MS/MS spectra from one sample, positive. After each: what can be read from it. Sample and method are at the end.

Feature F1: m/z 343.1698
239.107 = 42 C16H15O2+ | 223.112 = 200 C16H15O+ | 221.096 = 32 | 209.096 = 31 | 205.101 = 328 C16H13+ |
145.065 = 54 C10H9O+ | 117.070 = 230 C9H9+ | 107.049 = 60 C7H7O+ | 105.070 = 62 C8H9+ | 105.034 = 999 C7H5O+ |
91.054 = 68 C7H7+
Call: Likely formula C24H22O2 ([M+H]+, ion C24H23O2+). (p = 0.75). Eluted at 1006 s.
Chance of each structure for C24H22O2 [M+H]+: 1,3,6-triphenylhexane-1,6-dione, O=C(CCC(CC(=O)c1ccccc1)c1ccccc1)c1ccccc1 (0.09); O=C(CC(C(=O)CCc1ccccc1)c1ccccc1)c1ccccc1 (in silico) (0.05); something else (0.86)

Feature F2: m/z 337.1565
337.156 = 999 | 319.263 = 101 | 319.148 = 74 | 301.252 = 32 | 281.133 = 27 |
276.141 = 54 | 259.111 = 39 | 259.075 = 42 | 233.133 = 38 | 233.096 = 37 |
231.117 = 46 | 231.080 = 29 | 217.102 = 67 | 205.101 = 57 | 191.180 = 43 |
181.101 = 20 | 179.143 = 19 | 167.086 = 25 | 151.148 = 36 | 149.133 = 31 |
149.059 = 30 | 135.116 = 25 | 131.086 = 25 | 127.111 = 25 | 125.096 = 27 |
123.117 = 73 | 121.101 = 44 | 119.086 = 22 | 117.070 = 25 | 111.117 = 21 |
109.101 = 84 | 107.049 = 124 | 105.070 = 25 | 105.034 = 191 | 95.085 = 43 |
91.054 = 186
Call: Candidate ion formulas, none certain: C25H21O+ 0.42; C17H25N2O3S+ 0.19; C20H21N2O3+ 0.08. Losses from the precursor: C6H6 to 259.111. Low-mass fragments fit 151.148 C11H19+, 149.133 C11H17+, 135.116 C10H15+, 131.086 C10H11+, 123.117 C9H15+, 121.101 C9H13+, 119.086 C9H11+, 117.070 C9H9+, 111.117 C8H15+, 109.101 C8H13+, 105.070 C8H9+, 95.085 C7H11+, 91.054 C7H7+. Commonly read as 91.054 (benzyl or tropylium), though other structures fit. Eluted at 1007 s.

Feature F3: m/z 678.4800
678.479 = 61 C35H68NO11+ precursor | 661.450 = 74 C35H65O11+ (loss of NH3) | 661.228 = 827 | 575.155 = 147 | 535.313 = 44 C26H47O11+ |
427.139 = 57 | 383.113 = 48 | 359.077 = 60 | 341.065 = 57 | 335.258 = 81 C21H35O3+ |
317.249 = 40 C21H33O2+ | 291.232 = 603 C19H31O2+ | 273.222 = 63 C19H29O+ | 255.159 = 41 C14H23O4+ | 247.206 = 248 C17H27O+ |
235.133 = 34 | 235.097 = 113 C13H15O4+ | 221.138 = 63 C10H21O5+ | 211.133 = 32 | 209.117 = 85 C12H17O3+ |
199.075 = 44 C13H11O2+ | 193.050 = 181 C10H9O4+ | 191.106 = 42 C12H15O2+ | 177.112 = 309 C8H17O4+ | 175.097 = 71 C8H15O4+ |
167.107 = 31 | 165.091 = 146 C10H13O2+ | 149.096 = 33 | 149.023 = 156 C8H5O3+ | 147.080 = 81 C10H11O+ |
133.086 = 999 C6H13O3+ | 131.070 = 91 C6H11O3+ | 121.065 = 85 C8H9O+
Call: [M+NH4]+ of C35H64O11; a weak lead is CCCCCCCCCc1ccc(OCCOCCOCCOCCOCCOCCOCCOCCOCCOCCO)cc1 or something close to it. (p = 0.52). Eluted at 1012 s.
Chance of each structure for C35H64O11 [M+NH4]+: CCCCCCCCCc1ccc(OCCOCCOCCOCCOCCOCCOCCOCCOCCOCCO)cc1 (0.41); CCCCCCCCCc1ccccc1OCCOCCOCCOCCOCCOCCOCCOCCOCCOCCO (0.06); CC(C)CCCCCCc1ccc(OCCOCCOCCOCCOCCOCCOCCOCCOCCOCCO)cc1 (0.04); something else (0.49)

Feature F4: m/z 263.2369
263.237 = 999 C18H31O+ precursor | 245.227 = 226 C18H29+ (loss of H2O) | 245.136 = 10 | 219.211 = 12 C16H27+ (loss of C2H4O) | 189.164 = 22 C14H21+ (loss of C4H10O) |
179.179 = 12 C13H23+ (loss of C5H8O) | 179.144 = 10 C12H19O+ (loss of C6H12) | 177.164 = 14 C13H21+ (loss of C5H10O) | 175.149 = 28 C13H19+ (loss of C5H12O) | 165.164 = 20 C12H21+ (loss of C6H10O) |
163.148 = 38 C12H19+ | 161.133 = 34 C12H17+ | 151.148 = 14 C11H19+ | 151.112 = 11 C10H15O+ | 149.133 = 43 C11H17+ |
147.117 = 30 C11H15+ | 145.065 = 19 | 143.086 = 13 | 137.133 = 35 C10H17+ | 137.096 = 18 C9H13O+ |
135.117 = 39 C10H15+ | 133.101 = 33 C10H13+ | 132.138 = 180 | 123.117 = 79 C9H15+ | 121.101 = 45 C9H13+ |
119.086 = 20 C9H11+ | 117.070 = 11 C9H9+ | 113.096 = 10 C7H13O+ | 109.101 = 114 C8H13+ | 107.086 = 26 C8H11+ |
105.070 = 18 C8H9+ | 105.034 = 47 | 97.101 = 15 C7H13+ | 95.086 = 118 C7H11+ | 93.070 = 17 C7H9+ |
91.054 = 23 C7H7+
Call: The ion is C18H31O+. (p = 1.00). Eluted at 1016 s.

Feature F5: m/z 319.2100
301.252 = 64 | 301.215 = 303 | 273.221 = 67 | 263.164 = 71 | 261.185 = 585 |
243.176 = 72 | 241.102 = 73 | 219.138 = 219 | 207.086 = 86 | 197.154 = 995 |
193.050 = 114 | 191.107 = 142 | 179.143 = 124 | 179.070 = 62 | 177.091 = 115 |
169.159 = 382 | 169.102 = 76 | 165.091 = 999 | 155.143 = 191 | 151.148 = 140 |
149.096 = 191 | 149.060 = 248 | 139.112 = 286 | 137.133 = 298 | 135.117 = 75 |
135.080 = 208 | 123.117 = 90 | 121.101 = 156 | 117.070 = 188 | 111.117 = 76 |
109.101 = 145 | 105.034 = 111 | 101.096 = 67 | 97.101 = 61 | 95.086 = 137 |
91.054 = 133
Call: Low-mass fragments fit 151.148 C11H19+, 137.133 C10H17+, 135.117 C10H15+, 123.117 C9H15+, 121.101 C9H13+, 117.070 C9H9+, 111.117 C8H15+, 109.101 C8H13+, 97.101 C7H13+, 95.086 C7H11+, 91.054 C7H7+. Eluted at 1018 s.

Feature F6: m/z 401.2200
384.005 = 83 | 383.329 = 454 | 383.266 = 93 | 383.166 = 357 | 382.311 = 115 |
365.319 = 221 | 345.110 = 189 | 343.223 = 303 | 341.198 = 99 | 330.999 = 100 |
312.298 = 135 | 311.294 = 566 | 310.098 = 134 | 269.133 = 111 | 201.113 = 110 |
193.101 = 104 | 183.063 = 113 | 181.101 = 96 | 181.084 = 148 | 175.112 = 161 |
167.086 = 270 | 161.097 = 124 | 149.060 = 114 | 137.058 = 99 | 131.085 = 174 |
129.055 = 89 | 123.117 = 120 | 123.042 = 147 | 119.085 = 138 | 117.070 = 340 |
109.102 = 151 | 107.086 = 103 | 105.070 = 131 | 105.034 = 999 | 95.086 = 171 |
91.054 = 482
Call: Low-mass fragments fit 131.085 C10H11+, 129.055 C6H9O3+, 123.117 C9H15+, 119.085 C9H11+, 117.070 C9H9+, 109.102 C8H13+, 107.086 C8H11+, 105.070 C8H9+, 95.086 C7H11+, 91.054 C7H7+. Commonly read as 91.054 (benzyl or tropylium), though other structures fit. Eluted at 1022 s.

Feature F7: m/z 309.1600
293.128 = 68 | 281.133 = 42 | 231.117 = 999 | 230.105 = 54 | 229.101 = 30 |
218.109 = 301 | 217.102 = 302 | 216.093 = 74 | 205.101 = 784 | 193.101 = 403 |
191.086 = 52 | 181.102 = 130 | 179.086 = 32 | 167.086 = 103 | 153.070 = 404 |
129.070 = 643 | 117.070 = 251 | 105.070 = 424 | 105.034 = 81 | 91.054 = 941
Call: Candidate ion formulas, none certain: C19H21N2O2+ 0.87. If right, neutral C19H20N2O2, [M+H]+. If C19H21N2O2+: peaks explained: 293.128 C18H17N2O2+, 231.117 C18H15+, 217.102 C17H13+, 205.101 C16H13+, 193.101 C15H13+, 191.086 C15H11+, 181.102 C14H13+, 167.086 C13H11+, 153.070 C12H9+, 129.070 C10H9+, 117.070 C9H9+, 105.070 C8H9+, 105.034 C7H5O+, 91.054 C7H7+. Eluted at 1025 s.

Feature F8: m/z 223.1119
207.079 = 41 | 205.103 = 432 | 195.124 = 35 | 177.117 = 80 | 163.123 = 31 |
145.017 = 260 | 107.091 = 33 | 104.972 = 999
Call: The ion is C16H15O+. This scan alone may not settle the call. Much of the strong signal is not assigned to this ion. Eluted at 1027 s.

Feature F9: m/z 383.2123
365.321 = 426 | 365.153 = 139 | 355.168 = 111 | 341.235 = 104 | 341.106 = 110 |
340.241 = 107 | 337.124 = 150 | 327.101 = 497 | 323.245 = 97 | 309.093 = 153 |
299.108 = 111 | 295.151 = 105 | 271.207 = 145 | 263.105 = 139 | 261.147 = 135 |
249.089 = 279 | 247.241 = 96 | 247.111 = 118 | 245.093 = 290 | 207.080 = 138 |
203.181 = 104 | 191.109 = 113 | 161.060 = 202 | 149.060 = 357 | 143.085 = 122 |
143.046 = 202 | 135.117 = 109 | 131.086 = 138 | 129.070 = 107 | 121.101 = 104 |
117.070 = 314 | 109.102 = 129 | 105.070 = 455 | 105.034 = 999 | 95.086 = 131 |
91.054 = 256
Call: Low-mass fragments fit 143.085 C11H11+, 135.117 C10H15+, 131.086 C10H11+, 129.070 C10H9+, 121.101 C9H13+, 117.070 C9H9+, 109.102 C8H13+, 105.070 C8H9+, 95.086 C7H11+, 91.054 C7H7+. Commonly read as 91.054 (benzyl or tropylium), though other structures fit. Eluted at 1028 s.

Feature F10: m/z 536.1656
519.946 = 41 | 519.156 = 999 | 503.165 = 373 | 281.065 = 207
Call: Reads as siloxane background ion. This scan alone may not settle the call. (p = 0.93). Eluted at 1031 s.

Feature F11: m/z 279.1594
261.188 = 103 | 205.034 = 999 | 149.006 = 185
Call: The ion is C16H23O4+. This scan alone may not settle the call. Much of the strong signal is not assigned to this ion. Eluted at 1033 s.

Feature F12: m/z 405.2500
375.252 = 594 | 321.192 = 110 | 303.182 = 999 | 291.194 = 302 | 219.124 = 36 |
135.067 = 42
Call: Candidate ion formulas, none certain: C21H33N4O4+ 0.16. Eluted at 1034 s.

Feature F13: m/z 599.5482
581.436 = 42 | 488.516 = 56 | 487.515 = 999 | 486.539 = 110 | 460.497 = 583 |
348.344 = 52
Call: Ion formula probably C35H67N8+. This scan alone may not settle the call. Eluted at 1038 s.

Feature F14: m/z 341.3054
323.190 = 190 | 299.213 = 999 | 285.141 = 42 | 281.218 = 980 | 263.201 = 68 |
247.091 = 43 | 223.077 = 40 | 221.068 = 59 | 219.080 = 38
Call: Ion formula probably C21H41O3+. This scan alone may not settle the call. Much of the strong signal is not assigned to this ion. Eluted at 1041 s.

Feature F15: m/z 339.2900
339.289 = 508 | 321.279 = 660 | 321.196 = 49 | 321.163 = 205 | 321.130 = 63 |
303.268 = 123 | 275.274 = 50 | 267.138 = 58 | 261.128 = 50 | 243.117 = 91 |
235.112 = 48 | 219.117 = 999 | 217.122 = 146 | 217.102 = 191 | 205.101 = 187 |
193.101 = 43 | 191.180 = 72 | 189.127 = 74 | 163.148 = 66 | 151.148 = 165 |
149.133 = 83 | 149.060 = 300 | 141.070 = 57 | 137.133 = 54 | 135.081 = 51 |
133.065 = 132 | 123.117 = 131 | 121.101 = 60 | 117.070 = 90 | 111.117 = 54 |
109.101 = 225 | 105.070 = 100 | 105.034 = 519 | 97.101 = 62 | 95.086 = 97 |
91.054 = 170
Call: Losses from the precursor: H2O to 321.279, 2 H2O to 303.268. Low-mass fragments fit 163.148 C12H19+, 151.148 C11H19+, 149.133 C11H17+, 137.133 C10H17+, 135.081 C9H11O+, 123.117 C9H15+, 121.101 C9H13+, 117.070 C9H9+, 111.117 C8H15+, 109.101 C8H13+, 105.070 C8H9+, 97.101 C7H13+, 95.086 C7H11+, 91.054 C7H7+. Commonly read as 91.054 (benzyl or tropylium), though other structures fit. Eluted at 1041 s.

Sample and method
Species: Homo sapiens
MS platform: LTQ Orbitrap Velos
Preparation in this study: MPLEx chloroform/methanol extraction of cells; lipid (organic) phase dried and analysed by reversed-phase LC-MS/MS on LTQ Orbitrap Velos, positive mode, HSS T3 column.
Time: 36 h
Treatment: icMERS-CoV infection
Method: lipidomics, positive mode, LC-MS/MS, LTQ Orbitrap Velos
Material: primary human airway epithelial cells
Extract: MPLEx chloroform/methanol, lipid phase
Project: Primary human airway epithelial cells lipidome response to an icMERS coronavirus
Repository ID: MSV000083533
